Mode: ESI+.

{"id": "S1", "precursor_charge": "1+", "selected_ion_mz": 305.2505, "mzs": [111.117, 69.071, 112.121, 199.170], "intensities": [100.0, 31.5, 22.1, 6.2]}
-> [M+NH4]+ of C16H30O4; best candidate, uncertain: 2,2,4-Trimethyl-1,3-pentadienol diisobutyrate, CC(C)C(=O)OCC(C)(C)C(OC(=O)C(C)C)C(C)C. What was isolated is the M+1 isotope of that ion. Confidence 0.59. RT 54.2 min. Energy setting: 30.

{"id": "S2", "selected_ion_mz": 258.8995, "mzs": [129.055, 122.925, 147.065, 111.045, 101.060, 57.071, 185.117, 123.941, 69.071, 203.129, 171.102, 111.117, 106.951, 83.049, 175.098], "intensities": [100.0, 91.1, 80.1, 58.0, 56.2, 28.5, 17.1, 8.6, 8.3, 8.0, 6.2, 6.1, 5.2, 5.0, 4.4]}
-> No formula scored well. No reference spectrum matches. The spectrum may be mixed. RT 48.6 min. Energy setting: 30.

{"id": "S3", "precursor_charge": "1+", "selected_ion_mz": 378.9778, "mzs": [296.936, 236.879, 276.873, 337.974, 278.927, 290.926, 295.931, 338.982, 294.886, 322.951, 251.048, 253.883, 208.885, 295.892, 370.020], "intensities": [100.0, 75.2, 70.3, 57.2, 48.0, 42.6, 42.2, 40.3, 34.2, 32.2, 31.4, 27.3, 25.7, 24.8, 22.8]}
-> Reads as inorganic or metal-containing ion. Confidence 0.80. RT 53.1 min. Energy setting: 30.

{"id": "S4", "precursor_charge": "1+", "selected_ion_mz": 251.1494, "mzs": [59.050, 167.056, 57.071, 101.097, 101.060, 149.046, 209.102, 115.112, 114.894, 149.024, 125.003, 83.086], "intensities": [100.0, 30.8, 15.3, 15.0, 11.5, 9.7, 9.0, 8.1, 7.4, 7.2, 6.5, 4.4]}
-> No formula scored well. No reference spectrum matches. The spectrum may be mixed. RT 48.2 min. Energy setting: 30.

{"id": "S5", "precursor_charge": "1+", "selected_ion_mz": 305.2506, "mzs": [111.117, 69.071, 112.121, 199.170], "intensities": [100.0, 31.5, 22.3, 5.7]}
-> Ion formula probably C16H34NO4+. What was isolated is the M+1 isotope of that ion. Confidence 0.57. RT 52.9 min. Energy setting: 30.

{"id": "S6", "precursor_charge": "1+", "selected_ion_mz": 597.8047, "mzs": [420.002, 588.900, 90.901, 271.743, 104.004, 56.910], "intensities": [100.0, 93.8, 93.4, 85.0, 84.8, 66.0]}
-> Reads as inorganic or metal-containing ion. Confidence 0.65. RT 53.9 min. Energy setting: 30.

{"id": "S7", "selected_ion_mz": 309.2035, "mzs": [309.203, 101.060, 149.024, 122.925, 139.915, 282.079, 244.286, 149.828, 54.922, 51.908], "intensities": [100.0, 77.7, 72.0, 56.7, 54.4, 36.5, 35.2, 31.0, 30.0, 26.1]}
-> The ion is C16H30NaO4+. This ion alone may not settle the call. Some main peaks are unassigned, so the spectrum may be mixed. RT 49.5 min. Energy setting: 30.

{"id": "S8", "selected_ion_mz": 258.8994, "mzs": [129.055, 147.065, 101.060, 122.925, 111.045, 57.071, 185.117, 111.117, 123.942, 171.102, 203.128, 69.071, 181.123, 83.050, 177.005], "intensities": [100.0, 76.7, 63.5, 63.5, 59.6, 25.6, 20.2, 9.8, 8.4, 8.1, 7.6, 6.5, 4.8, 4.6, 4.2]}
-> No formula scored well. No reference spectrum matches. The spectrum may be mixed. RT 49.2 min. Energy setting: 30.

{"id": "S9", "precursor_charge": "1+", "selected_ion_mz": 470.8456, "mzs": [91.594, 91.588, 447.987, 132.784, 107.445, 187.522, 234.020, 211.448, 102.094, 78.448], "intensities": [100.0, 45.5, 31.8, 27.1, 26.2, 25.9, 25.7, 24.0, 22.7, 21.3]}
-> Reads as inorganic or metal-containing ion. A better scan would help confirm this. Confidence 0.78. RT 47.7 min. Energy setting: 30.

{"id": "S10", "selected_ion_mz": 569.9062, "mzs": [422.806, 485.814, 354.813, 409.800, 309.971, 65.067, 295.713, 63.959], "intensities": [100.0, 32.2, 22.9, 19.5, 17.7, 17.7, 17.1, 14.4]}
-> Reads as inorganic or metal-containing ion. Confidence 0.65. RT 52.9 min. Energy setting: 30.

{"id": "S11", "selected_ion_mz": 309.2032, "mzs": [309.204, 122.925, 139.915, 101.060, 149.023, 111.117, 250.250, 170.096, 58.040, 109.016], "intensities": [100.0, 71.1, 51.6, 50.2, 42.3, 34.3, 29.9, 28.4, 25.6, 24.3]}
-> The ion is C16H30NaO4+. This ion alone may not settle the call. RT 46.8 min. Energy setting: 30.

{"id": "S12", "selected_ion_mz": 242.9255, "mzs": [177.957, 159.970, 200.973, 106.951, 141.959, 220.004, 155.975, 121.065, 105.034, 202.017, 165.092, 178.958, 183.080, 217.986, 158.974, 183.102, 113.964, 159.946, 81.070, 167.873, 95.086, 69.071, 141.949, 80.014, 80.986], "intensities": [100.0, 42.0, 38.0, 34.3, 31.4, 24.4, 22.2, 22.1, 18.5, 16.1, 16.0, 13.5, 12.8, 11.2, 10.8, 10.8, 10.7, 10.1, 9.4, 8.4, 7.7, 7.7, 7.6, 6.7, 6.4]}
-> Reads as inorganic or metal-containing ion. Confidence 0.80. The spectrum may be mixed. RT 49.1 min. Energy setting: 30.

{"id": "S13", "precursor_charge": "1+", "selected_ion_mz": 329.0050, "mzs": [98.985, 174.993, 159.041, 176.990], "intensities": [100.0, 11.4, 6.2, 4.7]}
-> Tentative formulas, best first: C6H11N4O8P2+, score 0.18; C7H11ClN4O7P+, score 0.12. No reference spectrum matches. RT 50.9 min. Energy setting: 30.

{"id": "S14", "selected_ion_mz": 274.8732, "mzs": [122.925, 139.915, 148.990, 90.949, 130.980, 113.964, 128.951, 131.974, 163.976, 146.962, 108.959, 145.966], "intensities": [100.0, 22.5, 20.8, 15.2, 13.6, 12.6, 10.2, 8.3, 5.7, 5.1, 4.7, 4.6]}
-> Reads as inorganic or metal-containing ion. Confidence 0.80. RT 46.8 min. Energy setting: 30.

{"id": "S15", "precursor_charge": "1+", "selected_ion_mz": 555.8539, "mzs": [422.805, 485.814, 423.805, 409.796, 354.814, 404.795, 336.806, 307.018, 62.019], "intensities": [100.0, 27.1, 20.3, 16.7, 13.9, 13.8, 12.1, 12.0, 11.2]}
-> Reads as inorganic or metal-containing ion. Confidence 0.80. RT 48.2 min. Energy setting: 30.

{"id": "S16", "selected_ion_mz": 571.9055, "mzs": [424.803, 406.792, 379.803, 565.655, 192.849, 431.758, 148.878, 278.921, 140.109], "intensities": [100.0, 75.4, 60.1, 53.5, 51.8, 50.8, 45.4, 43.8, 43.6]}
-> Reads as inorganic or metal-containing ion. Confidence 0.65. RT 50.1 min. Energy setting: 30.

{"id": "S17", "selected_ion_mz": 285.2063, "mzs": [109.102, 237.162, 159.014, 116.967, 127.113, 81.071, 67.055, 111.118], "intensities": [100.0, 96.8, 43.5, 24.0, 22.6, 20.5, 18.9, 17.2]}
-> No formula scored well. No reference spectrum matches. RT 51.9 min. Energy setting: 30.

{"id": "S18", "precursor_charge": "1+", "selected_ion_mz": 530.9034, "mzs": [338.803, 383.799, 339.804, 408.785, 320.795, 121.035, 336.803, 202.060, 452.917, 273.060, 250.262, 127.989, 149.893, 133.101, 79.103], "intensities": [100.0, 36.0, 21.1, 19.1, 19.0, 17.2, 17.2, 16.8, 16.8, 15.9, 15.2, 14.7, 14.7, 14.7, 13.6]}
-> Reads as inorganic or metal-containing ion. Confidence 0.65. RT 53.0 min. Energy setting: 30.

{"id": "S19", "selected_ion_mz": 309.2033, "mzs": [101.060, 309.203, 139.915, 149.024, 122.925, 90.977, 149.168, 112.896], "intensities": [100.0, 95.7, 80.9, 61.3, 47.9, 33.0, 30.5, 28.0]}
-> Ion formula probably C16H30NaO4+. This ion alone may not settle the call. RT 49.2 min. Energy setting: 30.

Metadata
Organism listed for the study: Reticulitermes speratus
Mass spectrometer: Q Exactive
Run details: isolate: QF_MT548; organism: Reticulitermes speratus; tissue: Queen food
Accession: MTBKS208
